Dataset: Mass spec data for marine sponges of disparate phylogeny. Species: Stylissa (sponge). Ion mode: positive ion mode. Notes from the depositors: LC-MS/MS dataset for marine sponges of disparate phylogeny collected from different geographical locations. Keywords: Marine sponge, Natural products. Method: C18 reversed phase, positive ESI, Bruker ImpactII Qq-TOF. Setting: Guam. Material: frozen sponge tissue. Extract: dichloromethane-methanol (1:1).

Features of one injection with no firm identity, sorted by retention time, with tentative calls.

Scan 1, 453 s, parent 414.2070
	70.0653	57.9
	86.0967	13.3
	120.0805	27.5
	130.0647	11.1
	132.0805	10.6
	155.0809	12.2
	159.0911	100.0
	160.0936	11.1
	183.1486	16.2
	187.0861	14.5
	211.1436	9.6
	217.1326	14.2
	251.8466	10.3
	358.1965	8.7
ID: Low-mass fragments fit 159.0911 C10H11N2+, 120.0805 C8H10N+, 70.0653 C4H8N+. Commonly read as 159.0911 (tryptophan immonium), 120.0805 (phenylalanine immonium), 70.0653 (proline immonium), though other structures fit. No confident formula. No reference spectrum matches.

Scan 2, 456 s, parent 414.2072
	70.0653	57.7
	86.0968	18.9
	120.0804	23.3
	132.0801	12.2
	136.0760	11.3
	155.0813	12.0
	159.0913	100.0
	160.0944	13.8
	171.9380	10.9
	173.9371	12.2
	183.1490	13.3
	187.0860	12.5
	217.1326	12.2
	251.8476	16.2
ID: Low-mass fragments fit 159.0913 C10H11N2+, 120.0804 C8H10N+, 70.0653 C4H8N+. Commonly read as 159.0913 (tryptophan immonium), 120.0804 (phenylalanine immonium), 70.0653 (proline immonium), though other structures fit. No confident formula. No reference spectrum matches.

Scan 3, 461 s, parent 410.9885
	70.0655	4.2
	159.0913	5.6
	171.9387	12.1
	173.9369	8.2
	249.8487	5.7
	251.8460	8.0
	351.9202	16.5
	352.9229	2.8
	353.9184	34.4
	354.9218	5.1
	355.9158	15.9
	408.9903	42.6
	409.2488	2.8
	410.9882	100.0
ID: Likely inorganic or metal-containing ion.

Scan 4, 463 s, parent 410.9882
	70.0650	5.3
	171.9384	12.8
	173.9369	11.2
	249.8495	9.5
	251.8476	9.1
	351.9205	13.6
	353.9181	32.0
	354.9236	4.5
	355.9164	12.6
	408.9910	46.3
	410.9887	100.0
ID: Likely inorganic or metal-containing ion.

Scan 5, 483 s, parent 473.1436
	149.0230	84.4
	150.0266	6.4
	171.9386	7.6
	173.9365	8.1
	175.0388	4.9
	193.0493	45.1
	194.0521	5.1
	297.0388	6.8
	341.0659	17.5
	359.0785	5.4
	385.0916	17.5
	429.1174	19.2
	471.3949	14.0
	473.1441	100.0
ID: C24H25O10+; most likely C24H24O10 as [M+H]+. No structure assigned. Class: Carboxylic acids and derivatives. A better scan would help confirm this.
Candidates for C24H24O10 [M+H]+, with the chance of each: O=C1OCCOCCOC(=O)c2ccc(cc2)C(=O)OCCOCCOC(=O)c2ccc1cc2 0.39 | O=C1OCCOCCOC(=O)c2cccc(c2)C(=O)OCCOCCOC(=O)c2cccc1c2 0.08 | O=C1OCCOCCOC(=O)c2ccccc2C(=O)OCCOCCOC(=O)c2ccccc21 0.04 | not listed 0.49

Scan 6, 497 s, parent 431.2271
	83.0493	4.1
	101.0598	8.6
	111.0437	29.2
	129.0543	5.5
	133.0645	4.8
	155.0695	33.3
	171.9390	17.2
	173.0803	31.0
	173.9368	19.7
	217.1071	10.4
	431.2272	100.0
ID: Best ion formula, uncertain: C21H35O9+. This ion alone may not settle the call.

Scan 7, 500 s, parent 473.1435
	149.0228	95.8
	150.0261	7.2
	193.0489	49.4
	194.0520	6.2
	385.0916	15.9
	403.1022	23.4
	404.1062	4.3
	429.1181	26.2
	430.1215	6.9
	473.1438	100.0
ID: C24H25O10+; most likely C24H24O10 as [M+H]+. No structure assigned.
Candidates for C24H24O10 [M+H]+, with the chance of each: O=C1OCCOCCOC(=O)c2ccc(cc2)C(=O)OCCOCCOC(=O)c2ccc1cc2 0.44 | O=C1OCCOCCOC(=O)c2cccc(c2)C(=O)OCCOCCOC(=O)c2cccc1c2 0.10 | O=C1OCCOCCOC(=O)c2ccccc2C(=O)OCCOCCOC(=O)c2ccccc21 0.05 | not listed 0.41

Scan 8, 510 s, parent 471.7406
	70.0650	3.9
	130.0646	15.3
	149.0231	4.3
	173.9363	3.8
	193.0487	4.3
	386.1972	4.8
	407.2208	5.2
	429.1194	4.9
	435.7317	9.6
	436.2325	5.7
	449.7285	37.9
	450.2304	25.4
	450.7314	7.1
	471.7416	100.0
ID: Low-mass fragments fit 130.0646 C9H8N+, 70.0650 C4H8N+. Commonly read as 130.0646 (indole methylene), though other structures fit. No confident formula. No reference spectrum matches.

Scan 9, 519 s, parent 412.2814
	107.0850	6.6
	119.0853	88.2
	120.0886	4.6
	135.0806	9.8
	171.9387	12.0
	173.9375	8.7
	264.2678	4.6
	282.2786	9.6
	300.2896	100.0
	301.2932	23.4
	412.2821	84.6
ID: Low-mass fragments fit 119.0853 C9H11+, 107.0850 C8H11+. Ranked ion formulas (unconfirmed): C19H43NO6P+, score 0.37. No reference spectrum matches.

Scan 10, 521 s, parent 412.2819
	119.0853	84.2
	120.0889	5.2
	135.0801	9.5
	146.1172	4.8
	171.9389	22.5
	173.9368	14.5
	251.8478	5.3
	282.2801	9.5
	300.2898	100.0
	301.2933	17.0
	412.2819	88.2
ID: Low-mass fragments fit 119.0853 C9H11+. Ranked ion formulas (unconfirmed): C19H43NO6P+, score 0.29. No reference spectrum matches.

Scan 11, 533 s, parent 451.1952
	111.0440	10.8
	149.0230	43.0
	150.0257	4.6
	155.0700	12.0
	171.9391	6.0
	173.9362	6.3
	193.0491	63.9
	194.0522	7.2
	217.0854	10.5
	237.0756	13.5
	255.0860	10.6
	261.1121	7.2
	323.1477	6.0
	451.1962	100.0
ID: Best ion formula, uncertain: C23H31O9+. This ion alone may not settle the call.

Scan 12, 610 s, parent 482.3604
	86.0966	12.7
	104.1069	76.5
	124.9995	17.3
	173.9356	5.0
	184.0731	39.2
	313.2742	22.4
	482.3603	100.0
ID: Probably LPC O-16:0, C24H52NO6P, as [M+H]+.

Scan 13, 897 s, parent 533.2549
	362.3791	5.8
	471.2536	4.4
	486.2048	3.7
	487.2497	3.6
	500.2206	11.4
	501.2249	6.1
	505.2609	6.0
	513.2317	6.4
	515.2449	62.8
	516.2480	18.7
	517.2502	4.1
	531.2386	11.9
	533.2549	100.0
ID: Mass differences fit H2O to 515.2449. Best ion formula, uncertain: C33H33N4O3+. Class: Tetrapyrroles and derivatives. A better scan would help confirm this.

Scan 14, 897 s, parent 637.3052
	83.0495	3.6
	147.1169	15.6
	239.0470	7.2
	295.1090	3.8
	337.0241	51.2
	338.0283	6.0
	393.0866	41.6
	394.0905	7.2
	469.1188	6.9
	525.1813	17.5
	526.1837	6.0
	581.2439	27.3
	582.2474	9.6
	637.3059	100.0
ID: Mass differences fit C4H8 to 581.2439. Best ion formula, uncertain: C33H51O8P2+.
Candidates for C33H50O8P2 [M+H]+, with the chance of each: CC(C)(C)c1ccc(OP2(=O)OCC3(CO2)COP(=O)(Oc2ccc(C(C)(C)C)cc2C(C)(C)C)OC3)c(C(C)(C)C)c1 0.47 | not listed 0.53

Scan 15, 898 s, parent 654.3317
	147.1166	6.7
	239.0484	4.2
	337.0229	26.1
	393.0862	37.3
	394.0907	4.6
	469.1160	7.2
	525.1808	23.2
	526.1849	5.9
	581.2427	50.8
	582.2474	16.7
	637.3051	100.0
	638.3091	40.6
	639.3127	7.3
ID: Mass differences fit NH3 to 637.3051. Best ion formula, uncertain: C33H54NO8P2+. The call may need more than this one scan.
Candidates for C33H50O8P2 [M+NH4]+, with the chance of each: CC(C)(C)c1ccc(OP2(=O)OCC3(CO2)COP(=O)(Oc2ccc(C(C)(C)C)cc2C(C)(C)C)OC3)c(C(C)(C)C)c1 0.30 | not listed 0.70
